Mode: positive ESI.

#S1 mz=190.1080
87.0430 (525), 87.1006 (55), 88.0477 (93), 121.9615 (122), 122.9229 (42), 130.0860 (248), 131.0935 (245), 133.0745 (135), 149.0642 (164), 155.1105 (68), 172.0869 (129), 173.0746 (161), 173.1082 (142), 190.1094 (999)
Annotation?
Best ion formula, uncertain: C8H16NO4+. Observed at 8.5 min.
Annotated peaks: 190.1094: C8H16NO4+ precursor; 130.0860: C6H12NO2+; 87.0430: C4H7O2+

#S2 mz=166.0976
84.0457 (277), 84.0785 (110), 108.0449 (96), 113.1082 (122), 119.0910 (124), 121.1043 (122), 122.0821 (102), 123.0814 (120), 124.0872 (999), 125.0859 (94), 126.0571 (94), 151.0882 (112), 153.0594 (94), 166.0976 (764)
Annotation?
C8H12N3O+; most likely C8H11N3O as [M+H]+. No structure assigned. This scan alone may not settle the call. Observed at 8.6 min.
Candidates for C8H11N3O [M+H]+, with the chance of each: N-(2,5-dimethylpyrimidin-4-yl)acetamide, CC(=O)Nc1nc(C)ncc1C (in silico), p=0.06; N-(2,6-dimethylpyrimidin-4-yl)acetamide, CC(=O)Nc1cc(C)nc(C)n1 (in silico), p=0.05; N-(4,6-dimethylpyrimidin-2-yl)acetamide, CC(=O)Nc1nc(C)cc(C)n1, p=0.05; none of these, p=0.84
Annotated peaks: 166.0976: C8H12N3O+ precursor; 124.0872: C6H10N3+; 108.0449: C6H6NO+; 84.0457: C4H6NO+

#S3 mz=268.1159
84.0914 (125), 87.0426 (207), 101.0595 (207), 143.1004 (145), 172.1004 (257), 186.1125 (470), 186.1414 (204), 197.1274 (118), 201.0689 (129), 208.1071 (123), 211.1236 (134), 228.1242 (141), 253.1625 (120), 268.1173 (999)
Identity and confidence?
No formula scored well. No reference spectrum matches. Observed at 8.6 min.

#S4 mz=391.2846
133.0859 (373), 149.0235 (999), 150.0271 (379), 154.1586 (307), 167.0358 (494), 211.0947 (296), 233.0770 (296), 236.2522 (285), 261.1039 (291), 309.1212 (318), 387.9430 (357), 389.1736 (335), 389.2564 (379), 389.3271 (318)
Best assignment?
Best ion formula, uncertain: C24H39O4+. Some main peaks are unassigned, so the spectrum may be mixed. Observed at 8.6 min.

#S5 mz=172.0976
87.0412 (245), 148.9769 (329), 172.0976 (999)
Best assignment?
Best ion formula, uncertain: C8H14NO3+. This scan alone may not settle the call. Observed at 8.6 min.

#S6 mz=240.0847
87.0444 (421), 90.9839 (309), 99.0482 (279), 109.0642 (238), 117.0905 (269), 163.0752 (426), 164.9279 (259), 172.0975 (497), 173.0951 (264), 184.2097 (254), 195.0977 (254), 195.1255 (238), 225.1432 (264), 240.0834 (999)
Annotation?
By mass alone: 87.0444 C4H7O2+. No formula scored well. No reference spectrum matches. Observed at 8.7 min.

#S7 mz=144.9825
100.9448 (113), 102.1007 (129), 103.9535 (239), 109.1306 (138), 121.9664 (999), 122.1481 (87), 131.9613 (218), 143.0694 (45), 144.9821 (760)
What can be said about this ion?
Reads as iron adduct ion (FeC3H7NO2+). Observed at 8.7 min.

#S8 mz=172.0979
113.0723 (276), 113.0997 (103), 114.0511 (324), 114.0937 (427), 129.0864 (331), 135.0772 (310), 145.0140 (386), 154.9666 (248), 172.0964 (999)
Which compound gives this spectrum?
Best ion formula, uncertain: C8H14NO3+. This scan alone may not settle the call. Some main peaks are unassigned, so the spectrum may be mixed. Observed at 8.8 min.

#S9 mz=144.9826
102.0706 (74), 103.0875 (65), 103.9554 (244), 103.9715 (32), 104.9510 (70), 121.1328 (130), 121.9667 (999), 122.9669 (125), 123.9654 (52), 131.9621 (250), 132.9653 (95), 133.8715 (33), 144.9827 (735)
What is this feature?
Likely inorganic or metal-containing ion. Observed at 8.8 min.

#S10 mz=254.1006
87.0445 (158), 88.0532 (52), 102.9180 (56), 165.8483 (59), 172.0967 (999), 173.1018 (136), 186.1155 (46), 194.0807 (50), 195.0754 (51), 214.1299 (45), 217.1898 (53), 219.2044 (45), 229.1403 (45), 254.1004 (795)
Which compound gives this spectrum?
Best ion formula, uncertain: C10H17NNaO5+. Another ion of the same compound would help confirm this. Observed at 8.9 min.
Annotated peaks: 254.1004: C10H17NNaO5+ precursor; 172.0967: C8H14NO3+; 87.0445: C4H7O2+

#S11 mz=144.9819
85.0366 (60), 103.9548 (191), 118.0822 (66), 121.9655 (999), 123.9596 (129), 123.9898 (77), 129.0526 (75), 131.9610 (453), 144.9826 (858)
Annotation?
Likely inorganic or metal-containing ion. Observed at 8.9 min.

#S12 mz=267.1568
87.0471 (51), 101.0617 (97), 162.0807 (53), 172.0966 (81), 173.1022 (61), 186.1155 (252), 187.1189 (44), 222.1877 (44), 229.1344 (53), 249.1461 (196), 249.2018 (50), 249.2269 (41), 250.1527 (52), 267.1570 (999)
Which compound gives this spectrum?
Mass differences fit H2O to 249.1461. By mass alone: 173.1022 C6H13N4O2+. No formula scored well. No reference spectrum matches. Observed at 8.9 min.

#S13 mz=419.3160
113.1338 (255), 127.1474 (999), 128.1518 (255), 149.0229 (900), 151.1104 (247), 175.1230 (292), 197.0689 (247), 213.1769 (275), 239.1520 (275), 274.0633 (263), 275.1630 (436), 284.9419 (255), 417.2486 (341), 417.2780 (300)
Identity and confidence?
Best ion formula, uncertain: C26H43O4+. Some main peaks are unassigned, so the spectrum may be mixed. Observed at 8.9 min.

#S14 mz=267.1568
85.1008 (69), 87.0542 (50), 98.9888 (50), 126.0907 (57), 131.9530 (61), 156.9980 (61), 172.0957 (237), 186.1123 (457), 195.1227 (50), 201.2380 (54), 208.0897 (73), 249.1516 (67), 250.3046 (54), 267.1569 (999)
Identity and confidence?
By mass alone: 87.0542 C3H7N2O+, 85.1008 C6H13+. No formula scored well. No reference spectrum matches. Observed at 9.0 min.

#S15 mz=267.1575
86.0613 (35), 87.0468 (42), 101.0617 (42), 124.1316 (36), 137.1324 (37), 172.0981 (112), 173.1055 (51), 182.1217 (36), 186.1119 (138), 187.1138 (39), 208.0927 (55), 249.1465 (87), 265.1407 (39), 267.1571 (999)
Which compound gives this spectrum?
Best ion formula, uncertain: C15H23O4+. The call may need more than this one scan. Observed at 9.0 min.

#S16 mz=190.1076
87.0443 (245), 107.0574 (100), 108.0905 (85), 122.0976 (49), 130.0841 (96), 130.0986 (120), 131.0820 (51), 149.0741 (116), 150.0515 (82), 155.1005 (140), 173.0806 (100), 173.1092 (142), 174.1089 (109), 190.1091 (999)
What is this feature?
Best ion formula, uncertain: C8H16NO4+. Observed at 9.0 min.

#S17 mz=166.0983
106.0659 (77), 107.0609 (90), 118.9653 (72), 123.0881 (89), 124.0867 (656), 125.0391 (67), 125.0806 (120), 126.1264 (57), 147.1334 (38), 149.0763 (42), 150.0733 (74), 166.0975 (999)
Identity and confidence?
C8H12N3O+; most likely C8H11N3O as [M+H]+. No structure assigned. This scan alone may not settle the call. Observed at 9.2 min.
Annotated peaks: 166.0975: C8H12N3O+ precursor; 124.0867: C6H10N3+; 107.0609: C6H7N2+; 106.0659: C7H8N+

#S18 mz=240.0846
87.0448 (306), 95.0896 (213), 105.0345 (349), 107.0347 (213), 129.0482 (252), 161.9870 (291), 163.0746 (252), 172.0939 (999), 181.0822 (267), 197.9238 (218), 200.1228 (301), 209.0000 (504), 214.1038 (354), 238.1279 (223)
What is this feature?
By mass alone: 87.0448 C4H7O2+. No formula scored well. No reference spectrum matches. Observed at 9.2 min.

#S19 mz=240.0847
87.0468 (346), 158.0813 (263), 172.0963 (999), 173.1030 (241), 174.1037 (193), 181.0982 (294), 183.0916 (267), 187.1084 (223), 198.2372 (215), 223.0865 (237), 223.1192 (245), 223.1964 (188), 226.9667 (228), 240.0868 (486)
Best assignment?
Best ion formula, uncertain: C9H15NNaO5+. Another ion of the same compound would help confirm this. Observed at 9.3 min.

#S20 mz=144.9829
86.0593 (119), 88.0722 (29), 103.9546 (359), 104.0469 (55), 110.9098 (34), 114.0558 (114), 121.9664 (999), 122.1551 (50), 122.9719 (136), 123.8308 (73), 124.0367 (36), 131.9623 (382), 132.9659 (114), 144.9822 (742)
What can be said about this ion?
Likely inorganic or metal-containing ion. Observed at 9.4 min.

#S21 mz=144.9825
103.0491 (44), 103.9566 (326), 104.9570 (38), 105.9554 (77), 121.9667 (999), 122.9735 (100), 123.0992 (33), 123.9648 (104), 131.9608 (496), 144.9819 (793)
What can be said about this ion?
Likely inorganic or metal-containing ion. Observed at 9.4 min.

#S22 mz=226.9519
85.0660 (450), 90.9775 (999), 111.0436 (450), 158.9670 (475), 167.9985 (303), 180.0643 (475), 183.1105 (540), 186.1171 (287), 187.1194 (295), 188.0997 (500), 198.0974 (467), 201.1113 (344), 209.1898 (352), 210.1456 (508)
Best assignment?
Likely inorganic or metal-containing ion. This scan alone may not settle the call. Observed at 9.5 min.

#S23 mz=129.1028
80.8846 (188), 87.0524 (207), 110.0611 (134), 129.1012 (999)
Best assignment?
C6H13N2O+; most likely C6H12N2O as [M+H]+. No structure assigned. Observed at 9.5 min.

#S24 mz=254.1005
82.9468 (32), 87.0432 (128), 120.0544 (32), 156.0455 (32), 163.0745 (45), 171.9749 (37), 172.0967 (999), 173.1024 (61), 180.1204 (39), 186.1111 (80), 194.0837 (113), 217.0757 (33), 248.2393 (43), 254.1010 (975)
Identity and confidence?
Tentatively 2-[acetyl(2-acetyloxyethyl)amino]ethyl acetate, CC(=O)OCCN(CCOC(C)=O)C(C)=O (C10H17NO5, [M+Na]+). Observed at 9.5 min.
Candidates for C10H17NO5 [M+Na]+, with the chance of each: 2-[acetyl(2-acetyloxyethyl)amino]ethyl acetate, CC(=O)OCCN(CCOC(C)=O)C(C)=O, p=0.61; none of these, p=0.39
Annotated peaks: 254.1010: C10H17NNaO5+ precursor; 172.0967: C8H14NO3+; 87.0432: C4H7O2+

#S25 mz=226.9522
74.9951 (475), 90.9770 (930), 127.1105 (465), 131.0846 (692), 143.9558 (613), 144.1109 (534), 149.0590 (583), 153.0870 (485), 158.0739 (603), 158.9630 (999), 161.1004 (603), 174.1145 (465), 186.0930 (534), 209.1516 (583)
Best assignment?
Likely inorganic or metal-containing ion. This scan alone may not settle the call. Observed at 9.5 min.

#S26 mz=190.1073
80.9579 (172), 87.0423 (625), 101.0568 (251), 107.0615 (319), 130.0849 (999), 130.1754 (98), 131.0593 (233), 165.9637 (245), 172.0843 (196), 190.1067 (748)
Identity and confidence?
Best ion formula, uncertain: C8H16NO4+. Observed at 9.6 min.

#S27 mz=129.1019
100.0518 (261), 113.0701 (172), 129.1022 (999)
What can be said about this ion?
Best ion formula, uncertain: C6H13N2O+. This scan alone may not settle the call. Observed at 9.7 min.

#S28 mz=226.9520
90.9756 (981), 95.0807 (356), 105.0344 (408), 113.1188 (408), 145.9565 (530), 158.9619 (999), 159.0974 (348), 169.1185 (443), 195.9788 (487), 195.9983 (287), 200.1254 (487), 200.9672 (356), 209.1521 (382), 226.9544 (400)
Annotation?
Reads as salt cluster ion (C3HO4F3Na3+). This scan alone may not settle the call. Observed at 9.7 min.

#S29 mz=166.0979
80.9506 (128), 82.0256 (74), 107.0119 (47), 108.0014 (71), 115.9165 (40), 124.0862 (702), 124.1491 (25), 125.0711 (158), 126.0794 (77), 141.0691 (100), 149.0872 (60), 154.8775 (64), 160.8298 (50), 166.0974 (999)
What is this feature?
Best ion formula, uncertain: C8H12N3O+. This scan alone may not settle the call. Observed at 9.8 min.
Annotated peaks: 166.0974: C8H12N3O+ precursor; 125.0711: C6H9N2O+; 124.0862: C6H10N3+

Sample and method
Species: Homo sapiens
Mass spectrometer: maXis (Bruker Daltonics maXis series)
Study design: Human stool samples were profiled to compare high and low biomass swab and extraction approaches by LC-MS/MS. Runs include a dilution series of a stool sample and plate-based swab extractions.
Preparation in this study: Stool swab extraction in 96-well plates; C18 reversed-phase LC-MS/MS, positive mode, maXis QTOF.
Sample metadata: material: human stool
Study: High/Low Biomass Swab/Extraction Study - C18-LC-MS/MS - Positive polarity
Tags: HighBiomass, LowBiomass
